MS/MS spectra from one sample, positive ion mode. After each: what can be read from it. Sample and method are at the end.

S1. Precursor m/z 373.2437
strong (>30%): 86.0962 [C5H12N+] 84.0442 [C4H6NO+]
medium (5-30%): 132.1016 [C6H14NO2+] 83.0601 [C4H7N2+] 196.1440 [C10H18N3O+] 355.2313 197.1281 [C10H17N2O2+] 70.0650 [C4H8N+] 242.1492 [C11H20N3O3+] 129.0655 [C5H9N2O2+] 72.0806 [C4H10N+] 214.1544 [C10H20N3O2+] 84.0806 [C5H10N+] 224.1389 [C11H18N3O2+]
ID: Tentatively Gln-Leu-Ile, CCC(C)C(NC(=O)C(CC(C)C)NC(=O)C(N)CCC(N)=O)C(=O)O or a related isomer (C17H32N4O5, [M+H]+). (p = 0.52). Eluted at 2.3 min.
Ranked candidates for C17H32N4O5 [M+H]+: Gln-Ile-Leu, CCC(C)C(NC(=O)C(N)CCC(N)=O)C(=O)NC(CC(C)C)C(=O)O, p=0.08 | Gln-Leu-Ile, CCC(C)C(NC(=O)C(CC(C)C)NC(=O)C(N)CCC(N)=O)C(=O)O, p=0.05 | Gln-Leu-Leu, CC(C)CC(NC(=O)C(CC(C)C)NC(=O)C(N)CCC(N)=O)C(=O)O, p=0.05 | something else, p=0.82

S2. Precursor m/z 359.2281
strong (>30%): 86.0961 [C5H12N+] 200.1388 [C9H18N3O2+]
medium (5-30%): 228.1336 [C10H18N3O3+] 70.0650 [C4H8N+] 141.1018 [C7H13N2O+] 183.1123 [C9H15N2O2+] 155.1174 [C8H15N2O+] 72.0806 [C4H10N+] 69.0697 [C5H9+] 87.0550 [C3H7N2O+] 246.1440 [C10H20N3O4+] 166.0857 [C9H12NO2+]
weak (<5%): 84.0805 [C5H10N+] 120.0804 [C8H10N+]
ID: Tentatively Leu-Asn-Ile, CCC(C)C(NC(=O)C(CC(N)=O)NC(=O)C(N)CC(C)C)C(=O)O or a related isomer (C16H30N4O5, [M+H]+). (p = 0.52). Eluted at 2.3 min.
Ranked candidates for C16H30N4O5 [M+H]+: Leu-Asn-Ile, CCC(C)C(NC(=O)C(CC(N)=O)NC(=O)C(N)CC(C)C)C(=O)O, p=0.17 | Ile-Asn-Ile, CCC(C)C(N)C(=O)NC(CC(N)=O)C(=O)NC(C(=O)O)C(C)CC, p=0.12 | Ile-Asn-Leu, CCC(C)C(N)C(=O)NC(CC(N)=O)C(=O)NC(CC(C)C)C(=O)O, p=0.07 | Leu-Asn-Leu, CC(C)CC(N)C(=O)NC(CC(N)=O)C(=O)NC(CC(C)C)C(=O)O, p=0.06 | something else, p=0.58

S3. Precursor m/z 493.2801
strong (>30%): 493.2794 [C28H37N4O4+ (precursor)] 70.0650 [C4H8N+] 265.0851 [C17H13O3+] 86.0961 [C5H12N+] 119.0488 [C8H7O+]
medium (5-30%): 120.0566 [C8H8O+•] 155.1173 [C8H15N2O+] 84.0805 [C5H10N+] 72.0806 [C4H10N+] 251.0695 [C16H11O3+] 91.0539 [C7H7+] 98.0961 [C6H12N+] 110.0709 [C5H8N3+] 112.1116 [C7H14N+]
ID: Ion formula probably C28H37N4O4+. (p = 0.50). Eluted at 2.3 min.
Ranked candidates for C28H36N4O4 [M+H]+: O=C1C2c3cc(ccc3OC2c2ccc(O)cc2)C2CC(O)=NCCCN1CCCCNCCCN2, p=0.21 | something else, p=0.79

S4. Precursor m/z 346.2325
strong (>30%): 86.0961 [C5H12N+] 187.1436 [C9H19N2O2+] 215.1384 [C10H19N2O3+] 74.0598 [C3H8NO+]
medium (5-30%): 233.1489 [C10H21N2O4+] 70.0650 [C4H8N+] 142.1222 [C8H16NO+] 72.0806 [C4H10N+] 132.1015 [C6H14NO2+] 120.0804 [C8H10N+] 101.0707 [C4H9N2O+] 56.0496 [C3H6N+] 169.1330 [C9H17N2O+] 152.1066 [C9H14NO+]
ID: Tentatively Thr-Leu-Ile, CCC(C)C(NC(=O)C(CC(C)C)NC(=O)C(N)C(C)O)C(=O)O or a related isomer (C16H31N3O5, [M+H]+). Class: Polypeptides. (p = 0.52). Eluted at 2.3 min.
Ranked candidates for C16H31N3O5 [M+H]+: Thr-Ile-Ile, CCC(C)C(NC(=O)C(NC(=O)C(N)C(C)O)C(C)CC)C(=O)O, p=0.13 | Thr-Ile-Leu, CCC(C)C(NC(=O)C(N)C(C)O)C(=O)NC(CC(C)C)C(=O)O, p=0.07 | Thr-Leu-Ile, CCC(C)C(NC(=O)C(CC(C)C)NC(=O)C(N)C(C)O)C(=O)O, p=0.05 | something else, p=0.75

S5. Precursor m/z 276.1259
strong (>30%): 276.1256 [C12H22NO4S+ (precursor)]
medium (5-30%): 212.1097 [C11H18NOS+] 154.1221 [C9H16NO+] 93.0696 [C7H9+] 132.0110 [C4H6NO2S+] 258.1150 [C12H20NO3S+] 86.0056 [C3H4NS+] 97.0104 [C5H5S+] 58.9951 [C2H3S+] 230.1201 [C11H20NO2S+] 109.1008 [C8H13+] 56.0496 [C3H6N+] 67.0542 [C5H7+] 91.0540 [C7H7+]
ID: [M+H]+ of C12H21NO4S; best candidate, uncertain: 2-(7-carboxyheptyl)-1,3-thiazolidine-4-carboxylic acid, O=C(O)CCCCCCCC1NC(C(=O)O)CS1. Class: Carboxylic acids and derivatives. (p = 0.68). Eluted at 2.3 min.
Ranked candidates for C12H21NO4S [M+H]+: 2-(7-carboxyheptyl)-1,3-thiazolidine-4-carboxylic acid, O=C(O)CCCCCCCC1NC(C(=O)O)CS1, p=0.68 | something else, p=0.32

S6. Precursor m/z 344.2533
strong (>30%): 86.0961 [C5H12N+] 72.0806 [C4H10N+] 185.1642 [C10H21N2O+] 213.1590 [C11H21N2O2+]
medium (5-30%): 231.1696 [C11H23N2O3+]
weak (<5%): 55.0544 [C4H7+] 132.1015 69.0698 245.1852 70.0650 199.1798 344.2523 [C17H34N3O4+ (precursor)]
ID: Tentatively Val-Leu-Ile, CCC(C)C(NC(=O)C(CC(C)C)NC(=O)C(N)C(C)C)C(=O)O or a related isomer (C17H33N3O4, [M+H]+). Class: Polypeptides. (p = 0.52). Eluted at 2.3 min.
Ranked candidates for C17H33N3O4 [M+H]+: Val-Ile-Ile, CCC(C)C(NC(=O)C(NC(=O)C(N)C(C)C)C(C)CC)C(=O)O, p=0.06 | Val-Ile-Leu, CCC(C)C(NC(=O)C(N)C(C)C)C(=O)NC(CC(C)C)C(=O)O, p=0.04 | Val-Leu-Ile, CCC(C)C(NC(=O)C(CC(C)C)NC(=O)C(N)C(C)C)C(=O)O, p=0.03 | something else, p=0.87

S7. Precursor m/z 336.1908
strong (>30%): 120.0804 [C8H10N+] 86.0961 [C5H12N+] 143.1174 [C7H15N2O+]
medium (5-30%): 166.0857 [C9H12NO2+] 171.1122 [C8H15N2O2+] 177.1016 [C10H13N2O+] 72.0806 [C4H10N+] 70.0650 [C4H8N+] 205.0965 [C11H13N2O2+] 136.0614 132.1015 [C6H14NO2+] 75.0551 [C2H7N2O+] 204.1238
weak (<5%): 84.0441 [C4H6NO+]
ID: Tentatively Gly-Leu-Phe, CC(C)CC(NC(=O)CN)C(=O)NC(Cc1ccccc1)C(=O)O or a related isomer (C17H25N3O4, [M+H]+). (p = 0.51). Eluted at 2.3 min.
Ranked candidates for C17H25N3O4 [M+H]+: Gly-Leu-Phe, CC(C)CC(NC(=O)CN)C(=O)NC(Cc1ccccc1)C(=O)O, p=0.29 | Gly-Phe-Leu, CC(C)CC(NC(=O)C(Cc1ccccc1)NC(=O)CN)C(=O)O, p=0.05 | Gly-Phe-Ile, CCC(C)C(NC(=O)C(Cc1ccccc1)NC(=O)CN)C(=O)O, p=0.05 | Gly-Ile-Phe, CCC(C)C(NC(=O)CN)C(=O)NC(Cc1ccccc1)C(=O)O, p=0.05 | something else, p=0.56

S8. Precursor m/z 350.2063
strong (>30%): 86.0961 [C5H12N+] 120.0804 [C8H10N+] 157.1330 [C8H17N2O+]
medium (5-30%): 185.1279 [C9H17N2O2+] 191.1174 [C11H15N2O+] 166.0857 [C9H12NO2+] 70.0650 [C4H8N+] 219.1122 [C12H15N2O2+] 72.0806 [C4H10N+]
weak (<5%): 180.1012 [C10H14NO2+] 132.1014 279.1696 237.1224 69.0698
ID: Likely formula C18H27N3O4 ([M+H]+, ion C18H28N3O4+). Class: Polypeptides. (p = 0.99). Eluted at 2.3 min.
Ranked candidates for C18H27N3O4 [M+H]+: Ala-Ile-Phe, CCC(C)C(NC(=O)C(C)N)C(=O)NC(Cc1ccccc1)C(=O)O, p=0.08 | Leu-Ala-Phe, CC(C)CC(N)C(=O)NC(C)C(=O)NC(Cc1ccccc1)C(=O)O, p=0.05 | something else, p=0.87

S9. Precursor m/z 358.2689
strong (>30%): 86.0961 [C5H12N+] 199.1799 [C11H23N2O+]
medium (5-30%): 227.1747 [C12H23N2O2+] 245.1853 [C12H25N2O3+]
weak (<5%): 69.0698 [C5H9+] 70.0650 132.1016
ID: Likely formula C18H35N3O4 ([M+H]+, ion C18H36N3O4+). (p = 0.99). Eluted at 2.4 min.
Ranked candidates for C18H35N3O4 [M+H]+: Leu-leu-leu, CC(C)CC(N)C(=O)NC(CC(C)C)C(=O)NC(CC(C)C)C(=O)O, p=0.15 | Ile-Ile-Ile, CCC(C)C(N)C(=O)NC(C(=O)NC(C(=O)O)C(C)CC)C(C)CC, p=0.04 | something else, p=0.81

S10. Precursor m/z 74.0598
strong (>30%): 74.0599 [C3H8NO+ (precursor)] 56.0497 [C3H6N+]
medium (5-30%): 57.0337 [C3H5O+]
weak (<5%): 57.0700 70.0652
ID: [M+H]+ of C3H7NO; best candidate, uncertain: Aminoacetone, CC(=O)CN. (p = 0.52). Eluted at 2.4 min.
Ranked candidates for C3H7NO [M+H]+: Aminoacetone, CC(=O)CN, p=0.52 | something else, p=0.48

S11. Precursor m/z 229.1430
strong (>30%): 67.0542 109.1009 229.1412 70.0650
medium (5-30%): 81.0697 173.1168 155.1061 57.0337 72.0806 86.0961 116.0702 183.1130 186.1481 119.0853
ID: Low-mass fragments fit 173.1168 C9H17O3+, 155.1061 C9H15O2+, 109.1009 C8H13+, 86.0961 C5H12N+, 81.0697 C6H9+, 72.0806 C4H10N+, 70.0650 C4H8N+, 67.0542 C5H7+, 57.0337 C3H5O+. Possible markers: 70.0650 (proline immonium). Formula: undetermined. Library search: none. Eluted at 2.4 min.

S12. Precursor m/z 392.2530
strong (>30%): 120.0804 [C8H10N+] 86.0961 [C5H12N+] 233.1641 [C14H21N2O+]
medium (5-30%): 149.0229 [C8H5O3+] 261.1590 [C15H21N2O2+] 150.0262 70.0650 [C4H8N+] 199.1798 [C11H23N2O+]
weak (<5%): 245.1854 [C12H25N2O3+] 227.1746 71.0854 57.0700 279.1697 103.0539
ID: Tentatively Leu-Phe-Ile, CCC(C)C(NC(=O)C(Cc1ccccc1)NC(=O)C(N)CC(C)C)C(=O)O or a related isomer (C21H33N3O4, [M+H]+). Class: Polypeptides. (p = 0.53). Eluted at 2.4 min.
Ranked candidates for C21H33N3O4 [M+H]+: Ile-Phe-Ile, CCC(C)C(N)C(=O)NC(Cc1ccccc1)C(=O)NC(C(=O)O)C(C)CC, p=0.09 | Leu-Phe-Ile, CCC(C)C(NC(=O)C(Cc1ccccc1)NC(=O)C(N)CC(C)C)C(=O)O, p=0.07 | Leu-Phe-Leu, CC(C)CC(N)C(=O)NC(Cc1ccccc1)C(=O)NC(CC(C)C)C(=O)O, p=0.05 | Ile-Phe-Leu, CCC(C)C(N)C(=O)NC(Cc1ccccc1)C(=O)NC(CC(C)C)C(=O)O, p=0.03 | something else, p=0.76

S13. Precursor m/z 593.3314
strong (>30%): 344.1718 [C19H24N2O4+•] 343.1642 [C19H23N2O4+] 593.3312 [C33H45N4O6+ (precursor)] 285.1591 [C17H21N2O2+]
medium (5-30%): 211.1225 [C14H15N2+] 164.0701 [C9H10NO2+] 136.0754 [C8H10NO+] 468.2477 [C26H34N3O5+] 225.1380 [C15H17N2+] 271.1434 [C16H19N2O2+] 212.1302 469.2556 270.1356 283.1435 [C17H19N2O2+]
ID: Likely formula C33H44N4O6 ([M+H]+, ion C33H45N4O6+). Class: Tetrapyrroles and derivatives. (p = 0.74). Eluted at 2.5 min.
Ranked candidates for C33H44N4O6 [M+H]+: CCC1=C(C)C(CC2=NC(=Cc3[nH]c(CC4NC(=O)C(C)C4CC)c(C)c3CCC(=O)O)C(CCC(=O)O)=C2C)NC1=O (in silico), p=0.17 | something else, p=0.83

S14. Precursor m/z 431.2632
strong (>30%): 86.0962 [C5H12N+] 159.0913 [C10H11N2+] 272.1750 [C16H22N3O+] 70.0651 [C4H8N+] 130.0649 [C9H8N+] 300.1700 [C17H22N3O2+] 170.0596 [C11H8NO+] 144.0805 [C10H10N+] 132.0806 [C9H10N+]
medium (5-30%): 255.1482 [C16H19N2O+] 120.0807 [C8H10N+] 187.0863 [C11H11N2O+] 200.1434 [C14H18N+] 72.0805 [C4H10N+]
ID: Tentatively CCC(C)C(NC(=O)C(NC(=O)C(N)Cc1c[nH]c2ccccc12)C(C)CC)C(=O)O or a related isomer (C23H34N4O4, [M+H]+). (p = 0.52). Eluted at 2.5 min.
Ranked candidates for C23H34N4O4 [M+H]+: CCC(C)C(NC(=O)C(NC(=O)C(N)Cc1c[nH]c2ccccc12)C(C)CC)C(=O)O, p=0.15 | CCC(C)C(NC(=O)C(N)Cc1c[nH]c2ccccc12)C(=O)NC(CC(C)C)C(=O)O, p=0.07 | something else, p=0.78

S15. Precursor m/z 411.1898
strong (>30%): 177.0541 [C10H9O3+ feruloyl acylium] 145.0280 [C9H5O2+] 147.0436 [C9H7O2+ coumaroyl acylium]
medium (5-30%): 235.1435 [C13H19N2O2+ from *NCCCCNC(=O)C=Cc1ccc(O)cc1] 265.1540 [C14H21N2O3+] 117.0331 [C8H5O+] 119.0488 [C8H7O+ from *C=Cc1ccc(O)cc1] 411.1899 [C23H27N2O5+ (precursor)] 149.0593 [C9H9O2+] 72.0807 [C4H10N+] 89.0383 [C7H5+]
weak (<5%): 218.1171 [C13H16NO2+ from *CCCCNC(=O)C=Cc1ccc(O)cc1] 91.0539 89.1070
ID: [M+H]+ of C23H26N2O5, probably COc1cc(C=CC(=O)NCCCCNC(=O)C=Cc2ccc(O)cc2)ccc1O. Class: Cinnamic acids and derivatives. (p = 0.73). Eluted at 2.5 min.
Ranked candidates for C23H26N2O5 [M+H]+: COc1cc(C=CC(=O)NCCCCNC(=O)C=Cc2ccc(O)cc2)ccc1O, p=0.73 | Coumaroyl feruloylputrescine, COc1cc(C=CC(=O)N(CCCCN)C(=O)C=Cc2ccc(O)cc2)ccc1O, p=0.04 | something else, p=0.23

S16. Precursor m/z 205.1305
strong (>30%): 205.1308 [C10H18N2NaO+ (precursor)] 178.1199 [C9H17NNaO+]
medium (5-30%): 188.0702 146.0597
weak (<5%): 118.0648 [C8H8N+] 72.0807 [C4H10N+] 144.0811 60.0444 [C2H6NO+] 113.9633 132.0806 145.0644 91.0538 120.0806 164.0159
ID: Ion formula probably C10H18N2NaO+. (p = 0.77). Eluted at 2.5 min.

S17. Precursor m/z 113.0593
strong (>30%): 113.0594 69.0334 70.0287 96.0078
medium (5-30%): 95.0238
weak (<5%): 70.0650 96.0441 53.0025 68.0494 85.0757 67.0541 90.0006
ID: Composition C6H9O2+; not identified further. Eluted at 2.5 min.

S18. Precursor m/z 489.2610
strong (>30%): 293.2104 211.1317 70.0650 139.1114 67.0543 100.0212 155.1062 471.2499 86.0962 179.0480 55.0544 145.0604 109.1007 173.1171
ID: Losses from the precursor: H2O to 471.2499. Candidate ion formulas, none certain: C23H41N2O7S+ (100% of fragment height). If right, neutral C23H40N2O7S, [M+H]+. If C23H41N2O7S+: peaks explained: 471.2499 C23H39N2O6S+, 293.2104 C18H29O3+, 211.1317 C12H19O3+, 173.1171 C9H17O3+, 155.1062 C9H15O2+, 145.0604 C5H9N2O3+, 139.1114 C9H15O+, 109.1007 C8H13+, 100.0212 C4H6NS+, 86.0962 C5H12N+, 70.0650 C4H8N+, 67.0543 C5H7+, 55.0544 C4H7+. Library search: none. Eluted at 2.6 min.

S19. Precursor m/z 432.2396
strong (>30%): 293.2105 [C18H29O3+] 139.1115 [C9H15O+] 67.0542 [C5H7+] 211.1324 [C12H19O3+] 155.1062 [C9H15O2+] 173.1168 [C9H17O3+] 109.1009 [C8H13+] 432.2419 [C21H38NO6S+ (precursor)]
medium (5-30%): 81.0698 [C6H9+] 93.0697 [C7H9+] 311.2215 [C18H31O4+] 81.0333 [C5H5O+] 55.0545 [C4H7+] 83.0490 [C5H7O+]
ID: Ion formula probably C21H38NO6S+. (p = 0.50). Eluted at 2.6 min.

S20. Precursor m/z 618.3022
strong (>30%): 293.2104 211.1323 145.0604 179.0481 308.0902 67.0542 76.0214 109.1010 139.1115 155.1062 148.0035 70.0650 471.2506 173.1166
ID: Low-mass fragments fit 173.1166 C9H17O3+, 155.1062 C9H15O2+, 145.0604 C5H9N2O3+, 139.1115 C9H15O+, 109.1010 C8H13+, 70.0650 C4H8N+, 67.0542 C5H7+. Possible markers: 70.0650 (proline immonium). Candidate ion formulas, none certain: C28H48N3O10S+ (96% of fragment height). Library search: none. Eluted at 2.6 min.

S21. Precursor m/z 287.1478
strong (>30%): 113.0594 [C6H9O2+]
medium (5-30%): 69.0334 [C4H5O+] 156.0109 108.0442
weak (<5%): 92.0492 93.0697 81.0696 95.0853 86.0961 105.0697 65.0385 91.0540 67.0542 158.0068
ID: Likely formula C14H22O6 ([M+H]+, ion C14H23O6+). (p = 0.88). Eluted at 2.6 min.
Ranked candidates for C14H22O6 [M+H]+: C=C(C)C(=O)OCCOCCOCCOC(=O)C(=C)C, p=0.57 | C=C(C)C(=O)OC(C)OCCOC(C)OC(=O)C(=C)C, p=0.07 | something else, p=0.36

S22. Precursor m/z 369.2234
strong (>30%): 369.2230 [C18H34NaO6+ (precursor)] 81.0697 [C6H9+] 95.0853 [C7H11+]
medium (5-30%): 147.1165 [C11H15+] 161.1322 [C12H17+] 109.1009 [C8H13+] 67.0542 [C5H7+] 93.0697 [C7H9+] 105.0697 [C8H9+] 107.0852 [C8H11+] 135.1165 [C10H15+] 69.0697 [C5H9+] 133.1008 [C10H13+] 119.0853 [C9H11+]
ID: Ion formula probably C18H34NaO6+. (p = 0.71). Eluted at 2.6 min.
Ranked candidates for C18H34O6 [M+Na]+: Sorbitan monolaurate, CCCCCCCCCCCC(=O)OCC(O)C1OCC(O)C1O, p=0.17 | something else, p=0.83

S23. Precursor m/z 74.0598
strong (>30%): 74.0599 [C3H8NO+ (precursor)] 56.0496 [C3H6N+]
medium (5-30%): 57.0336 [C3H5O+]
weak (<5%): 57.0700 70.0650
ID: [M+H]+ of C3H7NO; best candidate, uncertain: Aminoacetone, CC(=O)CN. (p = 0.52). Eluted at 2.6 min.
Ranked candidates for C3H7NO [M+H]+: Aminoacetone, CC(=O)CN, p=0.52 | something else, p=0.48

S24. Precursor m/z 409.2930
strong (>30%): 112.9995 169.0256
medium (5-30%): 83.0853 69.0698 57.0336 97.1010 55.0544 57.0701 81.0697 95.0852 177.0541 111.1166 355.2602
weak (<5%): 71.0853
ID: Ion formula probably C24H41O5+. Some main peaks are unassigned, so the spectrum may be mixed. Eluted at 2.6 min.

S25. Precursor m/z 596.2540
strong (>30%): 462.2658 126.0215 [C2H8NO3S+] 337.2510 [C24H33O+]
medium (5-30%): 209.1310 [C16H17+] 319.2410 [C24H31+] 480.2736 119.0853 [C9H11+] 86.0963 [C5H12N+] 159.1164 [C12H15+] 105.0695 [C8H9+] 81.0696 [C6H9+] 199.1479 [C15H19+] 107.0854 [C8H11+] 95.0853 [C7H11+]
ID: Ion formula probably C26H46NO10S2+. (p = 0.90). Eluted at 2.6 min.

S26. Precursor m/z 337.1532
strong (>30%): 177.0542 [C10H9O3+] 145.0280 [C9H5O2+]
medium (5-30%): 319.2419 209.1319 [C16H17+] 159.1164 [C12H15+] 117.0333 [C8H5O+] 105.0697 [C8H9+] 93.0696 [C7H9+] 95.0853 [C7H11+] 81.0697 [C6H9+] 227.1427 [C16H19O+] 145.1008 [C11H13+] 157.1008 [C12H13+] 67.0542 [C5H7+]
ID: [M+H]+ of C20H20N2O3; best candidate, uncertain: COc1cc(C=CC(=O)NCCc2c[nH]c3ccccc23)ccc1O. (p = 0.55). Eluted at 2.7 min.
Ranked candidates for C20H20N2O3 [M+H]+: COc1cc(C=CC(=O)NCCc2c[nH]c3ccccc23)ccc1O, p=0.55 | something else, p=0.45

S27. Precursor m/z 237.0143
strong (>30%): 237.0147 [C10H9N2OS2+ (precursor)] 177.0113 [C8H5N2OS+] 152.0161 [C7H6NOS+] 61.0108 [C2H5S+]
medium (5-30%): 86.0057 [C3H4NS+] 193.9725 191.0270 [C9H7N2OS+] 120.0804 81.0698 164.0159 [C8H6NOS+]
weak (<5%): 95.0854 67.0542 107.0855 93.0696
ID: [M+H]+ of C10H8N2OS2; best candidate, uncertain: 2-(4,5-dihydro-1,3-thiazol-2-yl)-1,3-benzothiazol-6-ol, Oc1ccc2nc(C3=NCCS3)sc2c1. Class: Benzothiazoles. (p = 0.52). Eluted at 2.7 min.
Ranked candidates for C10H8N2OS2 [M+H]+: 2-(4,5-dihydro-1,3-thiazol-2-yl)-1,3-benzothiazol-6-ol, Oc1ccc2nc(C3=NCCS3)sc2c1, p=0.52 | 2-(4,5-dihydro-1,3-thiazol-2-yl)-1,2-benzothiazol-3-one, O=c1c2ccccc2sn1C1=NCCS1, p=0.04 | 2-(4,5-dihydro-1,3-thiazol-2-yl)-1,3-benzothiazol-4-ol, Oc1cccc2sc(C3=NCCS3)nc12, p=0.04 | something else, p=0.40

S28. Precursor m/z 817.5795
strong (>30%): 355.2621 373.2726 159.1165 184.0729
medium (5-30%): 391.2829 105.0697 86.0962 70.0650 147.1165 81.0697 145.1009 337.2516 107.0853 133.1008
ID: Low-mass fragments fit 159.1165 C12H15+, 147.1165 C11H15+, 145.1009 C11H13+, 133.1008 C10H13+, 107.0853 C8H11+, 105.0697 C8H9+, 86.0962 C5H12N+, 81.0697 C6H9+, 70.0650 C4H8N+. Possible markers: 70.0650 (proline immonium). Formula: undetermined. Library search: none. Eluted at 2.7 min.

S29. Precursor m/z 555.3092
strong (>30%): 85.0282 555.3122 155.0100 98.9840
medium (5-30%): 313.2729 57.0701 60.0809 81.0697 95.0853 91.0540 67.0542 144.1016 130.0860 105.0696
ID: Low-mass fragments fit 144.1016 C7H14NO2+, 130.0860 C6H12NO2+, 105.0696 C8H9+, 95.0853 C7H11+, 91.0540 C7H7+, 85.0282 C4H5O2+, 81.0697 C6H9+, 67.0542 C5H7+, 60.0809 C3H10N+, 57.0701 C4H9+. Possible markers: 85.0282 (the acylcarnitine marker). Formula: undetermined. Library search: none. Eluted at 2.7 min.

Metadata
MS platform: Q Exactive
Sample: run type: pooled QC; method: C8 reverse phase, positive ESI, Q Exactive Plus, ddMS2
Dataset: Mice GIMap Stomach Positive
MassIVE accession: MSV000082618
